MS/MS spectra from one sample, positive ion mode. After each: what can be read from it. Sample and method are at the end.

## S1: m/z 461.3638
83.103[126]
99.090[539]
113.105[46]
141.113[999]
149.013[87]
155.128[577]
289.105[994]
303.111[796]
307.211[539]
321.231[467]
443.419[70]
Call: Tentative composition C29H49O4+. This scan alone may not settle the call. Much of the strong signal is not assigned to this ion. Eluted at 15.9 min.

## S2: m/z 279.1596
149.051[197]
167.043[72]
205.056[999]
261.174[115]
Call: Composition C16H23O4+; not identified further. This scan alone may not settle the call. Much of the strong signal is not assigned to this ion. Eluted at 15.9 min.

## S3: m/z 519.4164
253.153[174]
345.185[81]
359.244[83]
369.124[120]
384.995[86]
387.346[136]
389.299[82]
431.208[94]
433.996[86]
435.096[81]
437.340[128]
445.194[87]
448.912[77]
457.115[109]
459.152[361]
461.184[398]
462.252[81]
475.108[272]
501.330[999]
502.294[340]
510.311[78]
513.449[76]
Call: Tentative composition C31H55N2O4+. This scan alone may not settle the call. Eluted at 16.0 min.

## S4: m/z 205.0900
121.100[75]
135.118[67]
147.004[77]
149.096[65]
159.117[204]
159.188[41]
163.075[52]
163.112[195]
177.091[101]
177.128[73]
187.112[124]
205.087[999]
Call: Low-mass fragments fit 159.117 C12H15+. Eluted at 16.0 min.

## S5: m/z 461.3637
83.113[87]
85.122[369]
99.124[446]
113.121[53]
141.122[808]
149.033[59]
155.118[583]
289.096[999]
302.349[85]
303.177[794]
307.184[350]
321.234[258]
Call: Composition C29H49O4+; not identified further. This scan alone may not settle the call. Much of the strong signal is not assigned to this ion. Eluted at 16.1 min.

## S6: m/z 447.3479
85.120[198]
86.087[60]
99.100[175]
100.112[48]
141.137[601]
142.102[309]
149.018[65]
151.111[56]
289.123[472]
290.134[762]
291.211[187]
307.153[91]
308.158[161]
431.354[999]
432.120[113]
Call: Tentative composition C28H47O4+. Much of the strong signal is not assigned to this ion. Eluted at 16.1 min.

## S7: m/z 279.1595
149.024[999] <C8H5O3+>
279.158[167] <C16H23O4+ (precursor)>
Call: C16H23O4+; most likely C16H22O4 as [M+H]+. No structure assigned. Estimated probability 0.99. Eluted at 16.2 min.
Chance of each structure for C16H22O4 [M+H]+: Dibutyl phthalate, CCCCOC(=O)c1ccccc1C(=O)OCCCC (30%); Diisobutyl phthalate, CC(C)COC(=O)c1ccccc1C(=O)OCC(C)C (17%); something else (53%)

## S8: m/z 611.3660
443.179[125] <C28H28O3P+>
499.241[999] <C32H36O3P+>
555.304[226] <C36H44O3P+ loss of C4H8>
Call: Tentative composition C40H52O3P+. Estimated probability 0.66. Eluted at 16.3 min.
Chance of each structure for C40H51O3P [M+H]+: CC(C)(C)c1ccc(OP(Oc2ccc(-c3ccccc3)cc2)Oc2ccc(C(C)(C)C)cc2C(C)(C)C)c(C(C)(C)C)c1 (in silico) (10%); something else (90%)

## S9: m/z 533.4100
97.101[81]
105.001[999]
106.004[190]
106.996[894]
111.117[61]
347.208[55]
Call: Low-mass fragments fit 111.117 C8H15+, 97.101 C7H13+. Eluted at 16.3 min.

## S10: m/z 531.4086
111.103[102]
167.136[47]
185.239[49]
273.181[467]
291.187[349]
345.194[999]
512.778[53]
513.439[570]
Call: Tentative composition C30H59O5S+. This scan alone may not settle the call. Much of the strong signal is not assigned to this ion. Eluted at 16.5 min.

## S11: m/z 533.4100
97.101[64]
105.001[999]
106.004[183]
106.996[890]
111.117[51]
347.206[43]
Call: Low-mass fragments fit 111.117 C8H15+, 97.101 C7H13+. Eluted at 16.5 min.

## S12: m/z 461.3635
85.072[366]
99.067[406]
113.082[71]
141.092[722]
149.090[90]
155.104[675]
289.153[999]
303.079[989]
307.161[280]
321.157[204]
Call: Tentative composition C29H49O4+. This scan alone may not settle the call. Much of the strong signal is not assigned to this ion. Eluted at 16.5 min.

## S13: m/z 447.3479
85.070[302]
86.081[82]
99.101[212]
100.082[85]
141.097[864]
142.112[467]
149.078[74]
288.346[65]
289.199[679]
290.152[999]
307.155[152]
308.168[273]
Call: Tentative composition C28H47O4+. Much of the strong signal is not assigned to this ion. Eluted at 16.5 min.

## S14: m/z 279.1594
149.024[999] <C8H5O3+>
279.158[169] <C16H23O4+ (precursor)>
Call: Tentatively Dibutyl phthalate, CCCCOC(=O)c1ccccc1C(=O)OCCCC or a related isomer (C16H22O4, [M+H]+). Estimated probability 0.52. Eluted at 16.6 min.
Chance of each structure for C16H22O4 [M+H]+: Dibutyl phthalate, CCCCOC(=O)c1ccccc1C(=O)OCCCC (52%); Diisobutyl phthalate, CC(C)COC(=O)c1ccccc1C(=O)OCC(C)C (5%); Octyl hydrogen phthalate, CCCCCCCCOC(=O)c1ccccc1C(=O)O (4%); something else (39%)

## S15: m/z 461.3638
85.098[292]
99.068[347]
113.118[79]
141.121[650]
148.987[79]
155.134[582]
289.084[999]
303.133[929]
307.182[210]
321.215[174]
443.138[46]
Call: Composition C29H49O4+; not identified further. This scan alone may not settle the call. Much of the strong signal is not assigned to this ion. Eluted at 16.7 min.

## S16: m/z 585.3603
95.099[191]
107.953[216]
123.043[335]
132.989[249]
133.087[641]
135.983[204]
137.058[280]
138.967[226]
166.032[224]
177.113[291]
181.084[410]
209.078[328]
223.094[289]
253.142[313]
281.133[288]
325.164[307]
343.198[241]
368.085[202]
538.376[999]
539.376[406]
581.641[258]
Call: Tentative composition C30H58KO6S+. Another ion of the same compound would help confirm this. Eluted at 16.7 min.

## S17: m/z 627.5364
91.054[163] <C7H7+>
93.070[104] <C7H9+>
95.086[258] <C7H11+>
97.101[86] <C7H13+>
105.070[155] <C8H9+>
107.086[70] <C8H11+>
109.101[178] <C8H13+>
117.070[69] <C9H9+>
119.086[204] <C9H11+>
121.102[81] <C9H13+>
123.117[98] <C9H15+>
131.086[84] <C10H11+>
133.102[171] <C10H13+>
145.102[54] <C11H13+>
147.117[77] <C11H15+>
161.133[60] <C12H17+>
203.180[202] <C15H23+>
267.269[55] <C18H35O+>
269.227[65] <C20H29+>
341.306[999] <C21H41O3+>
395.317[108] <C24H43O4+>
627.537[393] <C41H71O4+ (precursor)>
Call: Tentative composition C41H71O4+. Eluted at 16.7 min.

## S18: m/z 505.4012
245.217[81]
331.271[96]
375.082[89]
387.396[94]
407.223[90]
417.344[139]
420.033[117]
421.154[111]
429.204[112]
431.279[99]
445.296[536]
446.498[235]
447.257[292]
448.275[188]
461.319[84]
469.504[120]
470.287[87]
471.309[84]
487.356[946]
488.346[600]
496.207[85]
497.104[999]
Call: Tentative composition C30H53N2O4+. This scan alone may not settle the call. Eluted at 16.8 min.

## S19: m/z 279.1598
149.024[999] <C8H5O3+>
279.158[169] <C16H23O4+ (precursor)>
Call: C16H23O4+; most likely C16H22O4 as [M+H]+. No structure assigned. This scan alone may not settle the call. Estimated probability 0.89. Eluted at 16.8 min.
Chance of each structure for C16H22O4 [M+H]+: Diisobutyl phthalate, CC(C)COC(=O)c1ccccc1C(=O)OCC(C)C (27%); Dibutyl phthalate, CCCCOC(=O)c1ccccc1C(=O)OCCCC (6%); Octyl hydrogen phthalate, CCCCCCCCOC(=O)c1ccccc1C(=O)O (5%); something else (62%)

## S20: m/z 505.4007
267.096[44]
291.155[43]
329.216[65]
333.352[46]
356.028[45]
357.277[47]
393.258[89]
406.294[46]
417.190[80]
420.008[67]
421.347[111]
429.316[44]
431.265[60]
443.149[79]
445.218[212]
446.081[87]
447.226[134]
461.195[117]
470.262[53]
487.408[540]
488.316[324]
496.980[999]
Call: Tentative composition C30H53N2O4+. This scan alone may not settle the call. Eluted at 16.9 min.

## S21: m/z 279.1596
149.024[999] <C8H5O3+>
279.157[144] <C16H23O4+ (precursor)>
Call: Tentatively Dibutyl phthalate, CCCCOC(=O)c1ccccc1C(=O)OCCCC or a related isomer (C16H22O4, [M+H]+). Estimated probability 0.51. Eluted at 16.9 min.
Chance of each structure for C16H22O4 [M+H]+: Dibutyl phthalate, CCCCOC(=O)c1ccccc1C(=O)OCCCC (51%); Diisobutyl phthalate, CC(C)COC(=O)c1ccccc1C(=O)OCC(C)C (7%); MEHP, CCCCC(CC)COC(=O)c1ccccc1C(=O)O (5%); something else (37%)

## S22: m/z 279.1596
149.024[999] <C8H5O3+>
279.158[115] <C16H23O4+ (precursor)>
Call: Tentatively Dibutyl phthalate, CCCCOC(=O)c1ccccc1C(=O)OCCCC or a related isomer (C16H22O4, [M+H]+). Estimated probability 0.52. Eluted at 17.1 min.
Chance of each structure for C16H22O4 [M+H]+: Dibutyl phthalate, CCCCOC(=O)c1ccccc1C(=O)OCCCC (52%); Diisobutyl phthalate, CC(C)COC(=O)c1ccccc1C(=O)OCC(C)C (7%); MEHP, CCCCC(CC)COC(=O)c1ccccc1C(=O)O (5%); something else (36%)

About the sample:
Organism or sample type: Homo sapiens
Instrument: LTQ Velos ETD
This injection: clinical group: reference population, no known metabolic disease; material: cerebrospinal fluid; method: LC-MS/MS lipidomics, positive mode
Data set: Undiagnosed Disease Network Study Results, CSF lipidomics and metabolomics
